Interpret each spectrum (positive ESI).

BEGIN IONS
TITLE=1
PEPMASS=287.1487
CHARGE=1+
69.033 84 C4H5O+
70.065 25
113.060 999 C6H9O2+
114.055 28
114.063 39
125.060 28
153.054 38
185.081 118 C9H13O4+
214.143 26
241.002 23
254.088 33
287.147 21 precursor
END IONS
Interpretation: Tentatively C=C(C)C(=O)OCCOCCOCCOC(=O)C(=C)C (C14H22O6, [M+H]+). Estimated probability 0.55. Retention time: 1.3 min.
Possible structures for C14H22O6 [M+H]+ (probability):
- C=C(C)C(=O)OCCOCCOCCOC(=O)C(=C)C: 55%
- not listed: 45%

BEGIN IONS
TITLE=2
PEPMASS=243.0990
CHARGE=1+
55.055 366 C4H7+
57.070 642 C4H9+
62.060 199
71.049 220 C4H7O+
81.070 376 C6H9+
83.085 383 C6H11+
85.065 219 C5H9O+
95.049 439 C6H7O+
95.085 374 C7H11+
98.984 407 H4O4P+
99.044 420 C5H7O2+
101.059 176 C5H9O2+
101.096 396 C6H13O+
102.091 999
107.085 173 C8H11+
109.065 358 C7H9O+
109.101 186 C8H13+
113.060 323 C6H9O2+
114.091 258
121.101 170
123.080 362 C8H11O+
123.117 511
137.133 275
139.982 564
143.010 345 C2H8O5P+
149.096 343
153.091 344
155.070 235 C8H11O3+ loss of H9O3P
162.998 224
178.974 214
179.107 195
207.102 300
207.138 439
225.109 207
225.995 180
243.099 234 precursor
END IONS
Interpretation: Ion formula probably C8H20O6P+. A better scan would help confirm this. Estimated probability 0.82. Retention time: 1.3 min.

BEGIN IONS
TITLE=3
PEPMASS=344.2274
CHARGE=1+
70.065 96
87.044 999 C4H7O2+
89.060 196 C4H9O2+
99.044 22
103.039 23
105.033 297 C7H5O+
106.037 65
112.076 23
115.056 39
123.044 119 C7H7O2+
130.086 74
131.070 89 C6H11O3+
133.086 102 C6H13O3+
147.044 39
157.086 34
163.039 56
163.075 472 C10H11O2+
164.079 122
165.054 103 C9H9O3+
175.096 406 C8H15O4+
175.119 22
177.054 39
181.049 133
182.053 139
191.070 59
193.049 198
211.075 109
255.026 62
263.148 191 C12H23O6+ loss of C2H11NO2
273.036 275
283.174 39
285.112 54
313.106 84
326.216 58 C14H32NO7+ loss of H2O
327.047 262
327.085 35
END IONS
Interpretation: [M+NH4]+ of C14H30O8, probably heptaethylene glycol, OCCOCCOCCOCCOCCOCCOCCO. Estimated probability 0.76. Retention time: 1.3 min.
Possible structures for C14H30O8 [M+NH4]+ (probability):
- heptaethylene glycol, OCCOCCOCCOCCOCCOCCOCCO: 76%
- not listed: 24%

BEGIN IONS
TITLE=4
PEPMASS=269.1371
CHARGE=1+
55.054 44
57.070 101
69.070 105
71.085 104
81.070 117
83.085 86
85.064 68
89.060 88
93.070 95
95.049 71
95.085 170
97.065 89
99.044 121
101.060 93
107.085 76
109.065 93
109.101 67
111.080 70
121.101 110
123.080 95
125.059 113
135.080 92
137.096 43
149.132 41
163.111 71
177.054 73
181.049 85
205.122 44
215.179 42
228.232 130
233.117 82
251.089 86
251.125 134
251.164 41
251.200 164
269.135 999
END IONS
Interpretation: Mass differences fit 2 H2O to 233.117, CH2O2 + H2O to 205.122, C6H10O4 to 123.080, C6H10O5 to 107.085. Fragments with one fitting formula: 149.132 C11H17+, 137.096 C9H13O+, 135.080 C9H11O+, 125.059 C7H9O2+, 123.080 C8H11O+, 121.101 C9H13+, 111.080 C7H11O+, 109.101 C8H13+, 109.065 C7H9O+, 107.085 C8H11+, 101.060 C5H9O2+, 99.044 C5H7O2+, 97.065 C6H9O+, 95.085 C7H11+, 95.049 C6H7O+, 93.070 C7H9+, 89.060 C4H9O2+, 85.064 C5H9O+, 83.085 C6H11+, 81.070 C6H9+, 71.085 C5H11+, 69.070 C5H9+, 57.070 C4H9+, 55.054 C4H7+. Retention time: 1.4 min.

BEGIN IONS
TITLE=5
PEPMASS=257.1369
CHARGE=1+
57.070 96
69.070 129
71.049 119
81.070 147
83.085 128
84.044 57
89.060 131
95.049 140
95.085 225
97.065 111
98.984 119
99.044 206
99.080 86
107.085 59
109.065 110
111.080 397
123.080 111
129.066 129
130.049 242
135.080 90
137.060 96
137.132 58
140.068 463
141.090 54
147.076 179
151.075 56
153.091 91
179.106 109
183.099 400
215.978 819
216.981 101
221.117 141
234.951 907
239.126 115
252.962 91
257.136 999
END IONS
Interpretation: Mass differences fit H2O to 239.126, 2 H2O to 221.117, C6H10O4 to 111.080, C6H10O5 to 95.085. Fragments with one fitting formula: 151.075 C9H11O2+, 141.090 C8H13O2+, 137.132 C10H17+, 137.060 C8H9O2+, 135.080 C9H11O+, 123.080 C8H11O+, 111.080 C7H11O+, 109.065 C7H9O+, 107.085 C8H11+, 99.080 C6H11O+, 99.044 C5H7O2+, 97.065 C6H9O+, 95.085 C7H11+, 95.049 C6H7O+, 89.060 C4H9O2+, 84.044 C4H6NO+, 83.085 C6H11+, 81.070 C6H9+, 71.049 C4H7O+, 69.070 C5H9+, 57.070 C4H9+. Retention time: 1.3 min.

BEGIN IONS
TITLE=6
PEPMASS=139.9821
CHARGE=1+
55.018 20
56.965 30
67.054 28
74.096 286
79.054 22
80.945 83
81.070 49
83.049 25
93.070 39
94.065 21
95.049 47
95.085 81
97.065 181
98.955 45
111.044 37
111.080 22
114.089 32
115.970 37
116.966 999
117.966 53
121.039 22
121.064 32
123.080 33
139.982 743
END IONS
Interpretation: No annotation. Retention time: 1.3 min.

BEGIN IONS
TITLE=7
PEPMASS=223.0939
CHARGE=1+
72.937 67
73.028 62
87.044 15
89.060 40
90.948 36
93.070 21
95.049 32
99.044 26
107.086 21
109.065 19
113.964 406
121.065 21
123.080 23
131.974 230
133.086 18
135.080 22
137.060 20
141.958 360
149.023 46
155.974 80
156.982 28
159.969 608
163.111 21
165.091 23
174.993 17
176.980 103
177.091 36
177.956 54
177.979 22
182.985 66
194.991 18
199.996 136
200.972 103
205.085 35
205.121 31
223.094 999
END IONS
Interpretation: Ion formula probably C10H16NaO4+. Another ion of the same compound would help confirm this. Much of the strong signal is not assigned to this ion. Retention time: 1.3 min.

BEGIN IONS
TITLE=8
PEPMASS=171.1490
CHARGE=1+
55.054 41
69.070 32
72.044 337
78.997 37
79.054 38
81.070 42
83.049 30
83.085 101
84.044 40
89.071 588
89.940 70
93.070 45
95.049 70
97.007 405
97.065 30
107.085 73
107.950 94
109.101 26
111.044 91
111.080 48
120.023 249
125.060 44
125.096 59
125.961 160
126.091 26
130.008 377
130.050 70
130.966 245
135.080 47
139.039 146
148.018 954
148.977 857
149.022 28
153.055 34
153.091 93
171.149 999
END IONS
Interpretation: Ion formula C9H19N2O+; adduct and structure open. A better scan would help confirm this. Much of the strong signal is not assigned to this ion. Retention time: 1.4 min.

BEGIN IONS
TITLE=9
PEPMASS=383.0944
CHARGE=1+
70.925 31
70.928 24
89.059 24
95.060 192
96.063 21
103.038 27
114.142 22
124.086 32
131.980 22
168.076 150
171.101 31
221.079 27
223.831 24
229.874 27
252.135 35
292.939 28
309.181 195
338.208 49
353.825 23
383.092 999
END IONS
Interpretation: Ion formula probably C15H20NaO10+. A better scan would help confirm this. Retention time: 1.4 min.

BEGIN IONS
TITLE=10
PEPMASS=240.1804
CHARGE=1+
59.049 102 C3H7O+
69.070 85 C5H9+
71.049 118 C4H7O+
81.070 134 C6H9+
89.060 999 C4H9O2+
93.070 125 C7H9+
95.049 169 C6H7O+
95.085 151 C7H11+
97.065 131 C6H9O+
99.044 324 C5H7O2+
105.033 108
107.085 106 C8H11+
109.065 105 C7H9O+
109.101 114 C8H13+
111.081 119 C7H11O+
121.101 125 C9H13+
123.080 128 C8H11O+
125.060 86 C7H9O2+
133.086 389
135.080 102
137.095 86 C9H13O+
140.047 146
153.091 95
155.070 137
163.075 151
163.111 87
167.070 106
177.091 85
181.050 316
181.086 213
195.102 94
195.122 558 C8H19O5+ loss of C2H7N
199.997 112
218.007 99
223.095 230
223.132 111
END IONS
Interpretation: Likely formula C10H22O5 ([M+NH4]+, ion C10H26NO5+). A better scan would help confirm this. Estimated probability 0.81. Retention time: 1.3 min.

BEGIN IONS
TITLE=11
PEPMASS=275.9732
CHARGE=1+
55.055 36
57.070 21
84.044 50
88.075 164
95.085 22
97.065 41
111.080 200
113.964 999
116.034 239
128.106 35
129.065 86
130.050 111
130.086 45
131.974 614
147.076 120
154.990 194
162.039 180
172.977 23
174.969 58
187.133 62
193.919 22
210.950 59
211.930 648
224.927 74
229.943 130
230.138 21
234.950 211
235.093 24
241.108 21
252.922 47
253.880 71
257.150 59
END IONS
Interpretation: Likely inorganic or metal-containing ion. Estimated probability 0.80. Retention time: 1.3 min.

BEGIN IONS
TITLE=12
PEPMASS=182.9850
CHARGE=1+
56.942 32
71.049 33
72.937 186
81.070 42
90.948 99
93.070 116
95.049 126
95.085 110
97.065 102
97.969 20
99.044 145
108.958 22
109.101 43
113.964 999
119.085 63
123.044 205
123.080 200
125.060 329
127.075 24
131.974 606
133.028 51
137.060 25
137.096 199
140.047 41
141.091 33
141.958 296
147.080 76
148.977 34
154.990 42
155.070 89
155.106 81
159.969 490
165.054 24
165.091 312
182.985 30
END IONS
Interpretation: Probably not a sample metabolite as such: iron adduct ion, FeC5H7N2O2+. Estimated probability 0.93. Retention time: 1.3 min.

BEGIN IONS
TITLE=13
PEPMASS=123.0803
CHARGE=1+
53.039 45 C4H5+ loss of C4H6O
55.018 24
55.054 33
67.054 297 C5H7+ loss of C3H4O
68.049 34
79.018 73 C5H3O+ loss of C3H8
79.054 157 C6H7+ loss of C2H4O
80.049 102
81.070 302 C6H9+ loss of C2H2O
83.060 23
88.023 47
93.070 74 C7H9+ loss of CH2O
95.049 999 C6H7O+ loss of C2H4
95.085 392 C7H11+ loss of CO
96.044 188
96.052 39
96.081 34
105.033 51
105.070 69 C8H9+ loss of H2O
112.039 44
123.080 964 precursor
END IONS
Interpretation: Likely formula C8H10O ([M+H]+, ion C8H11O+). Estimated probability 0.85. Retention time: 1.3 min.
Possible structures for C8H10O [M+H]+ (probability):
- 4-Ethylphenol, CCc1ccc(O)cc1: 6%
- 2-Phenylethanol, OCCc1ccccc1: 3%
- 2-Ethylphenol, CCc1ccccc1O: 3%
- not listed: 88%

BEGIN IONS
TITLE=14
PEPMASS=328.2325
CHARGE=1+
87.044 32
89.060 834 C4H9O2+
103.039 60 C4H7O3+
107.070 31
133.086 567 C6H13O3+
177.112 221 C8H17O4+
195.123 48 C8H19O5+
239.149 48 C10H23O6+ loss of C4H11NO
264.873 35
282.884 23
283.175 999 C12H27O7+ loss of C2H7N
284.178 75
328.232 104 precursor
END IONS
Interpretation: Tentatively CCOCCOCCOCCOCCOCCOCCO (C14H30O7, [M+NH4]+). Likely class: Organooxygen compounds. Estimated probability 0.62. Retention time: 1.3 min.
Possible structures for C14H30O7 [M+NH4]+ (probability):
- CCOCCOCCOCCOCCOCCOCCO: 62%
- not listed: 38%

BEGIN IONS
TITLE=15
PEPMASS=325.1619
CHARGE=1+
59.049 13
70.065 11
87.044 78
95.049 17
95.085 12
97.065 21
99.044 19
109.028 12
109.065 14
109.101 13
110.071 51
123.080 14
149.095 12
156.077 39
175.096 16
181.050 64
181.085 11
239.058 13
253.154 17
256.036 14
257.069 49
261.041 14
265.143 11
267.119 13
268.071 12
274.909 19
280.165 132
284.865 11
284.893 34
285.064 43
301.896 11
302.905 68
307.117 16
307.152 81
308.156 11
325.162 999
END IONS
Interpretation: Ion formula probably C15H26NaO6+. Retention time: 1.4 min.

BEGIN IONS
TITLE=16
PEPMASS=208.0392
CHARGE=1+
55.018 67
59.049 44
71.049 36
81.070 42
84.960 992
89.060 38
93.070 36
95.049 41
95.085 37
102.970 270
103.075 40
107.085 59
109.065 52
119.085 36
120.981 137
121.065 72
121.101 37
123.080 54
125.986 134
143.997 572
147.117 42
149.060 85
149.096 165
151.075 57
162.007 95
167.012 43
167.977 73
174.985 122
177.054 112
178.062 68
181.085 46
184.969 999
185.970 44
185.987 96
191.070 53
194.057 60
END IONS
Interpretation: Fragments with one fitting formula: 55.018 C3H3O+. Retention time: 1.2 min.

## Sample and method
Source given for the study: built environment
Mass spectrometer: Q Exactive
Study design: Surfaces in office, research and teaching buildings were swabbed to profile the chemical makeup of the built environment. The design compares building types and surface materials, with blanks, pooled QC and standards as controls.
Setting: office building
Extract: 50% ethanol
Method: C18 positive ESI Q Exactive Plus
Material: wood surface swab
Surface location: couch_Rarmrest
Title: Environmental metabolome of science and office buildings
